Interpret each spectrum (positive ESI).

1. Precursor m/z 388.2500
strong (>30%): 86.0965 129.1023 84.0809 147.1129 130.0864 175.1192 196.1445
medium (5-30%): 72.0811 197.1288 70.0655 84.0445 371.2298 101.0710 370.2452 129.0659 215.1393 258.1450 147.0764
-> Fragments with one fitting formula: 147.1129 C6H15N2O2+, 147.0764 C5H11N2O3+, 130.0864 C6H12NO2+, 129.1023 C6H13N2O+, 129.0659 C5H9N2O2+, 101.0710 C4H9N2O+, 86.0965 C5H12N+, 84.0809 C5H10N+, 84.0445 C4H6NO+, 72.0811 C4H10N+, 70.0655 C4H8N+. Often a marker: 86.0965 (leucine or isoleucine immonium), 84.0809 (lysine or pipecolate immonium), 84.0445 (glutamate or glutamine fragment); isomers are possible. Formula: undetermined. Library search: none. RT = 21 s

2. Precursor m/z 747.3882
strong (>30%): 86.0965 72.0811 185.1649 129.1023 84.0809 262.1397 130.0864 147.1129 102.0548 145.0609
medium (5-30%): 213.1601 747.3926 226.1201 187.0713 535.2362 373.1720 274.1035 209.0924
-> [M+H]+ of C31H54N8O13; a weak lead is CC(C)CC(NC(=O)C(N)C(C)C)C(=O)NC(CO)C(=O)NCC(=O)NC(CCC(=O)O)C(=O)NC(CC(=O)O)C(=O)NC(CCCCN)C(=O)O or something close to it. RT = 22 s.
Fragment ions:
- 72.0811 C4H10N+
- 84.0809 C5H10N+
- 86.0965 C5H12N+
- 102.0548 C4H8NO2+
- 129.1023 C6H13N2O+
- 130.0864 C6H12NO2+
- 145.0609 C5H9N2O3+
- 147.1129 C6H15N2O2+
- 185.1649 C10H21N2O+
- 187.0713 C7H11N2O4+
- 209.0924 C10H13N2O3+
- 213.1601 C11H21N2O2+
- 226.1201 C12H18O4+•
- 262.1397 C10H20N3O5+
- 274.1035 C10H16N3O6+
- 535.2362 C20H35N6O11+
- 747.3926 C31H55N8O13+ precursor
Candidates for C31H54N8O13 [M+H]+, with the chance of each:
- CC(C)CC(NC(=O)C(N)C(C)C)C(=O)NC(CO)C(=O)NCC(=O)NC(CCC(=O)O)C(=O)NC(CC(=O)O)C(=O)NC(CCCCN)C(=O)O: 0.33
- none of these: 0.67

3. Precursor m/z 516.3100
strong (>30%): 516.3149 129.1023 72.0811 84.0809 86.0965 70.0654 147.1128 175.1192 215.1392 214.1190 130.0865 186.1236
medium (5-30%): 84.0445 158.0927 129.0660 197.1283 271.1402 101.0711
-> Formula candidates: C25H46N3O6S+ (score 0.67, explains 95%). Under C25H46N3O6S+: peaks explained: 215.1392 C10H19N2O3+, 214.1190 C9H16N3O3+, 197.1283 C10H17N2O2+, 186.1236 C8H16N3O2+, 158.0927 C6H12N3O2+, 147.1128 C6H15N2O2+, 130.0865 C6H12NO2+, 129.1023 C6H13N2O+, 129.0660 C5H9N2O2+, 101.0711 C4H9N2O+, 86.0965 C5H12N+, 84.0809 C5H10N+, 84.0445 C4H6NO+, 72.0811 C4H10N+, 70.0654 C4H8N+. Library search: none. RT = 22 s

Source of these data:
Organism: Mus musculus
Acquired on: Q Exactive
Material: colon
Extract: methanol-water (1:1)
Method: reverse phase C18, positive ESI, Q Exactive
Study: ABX 3D Mouse Plates 1-16
Tags: 3DMouse
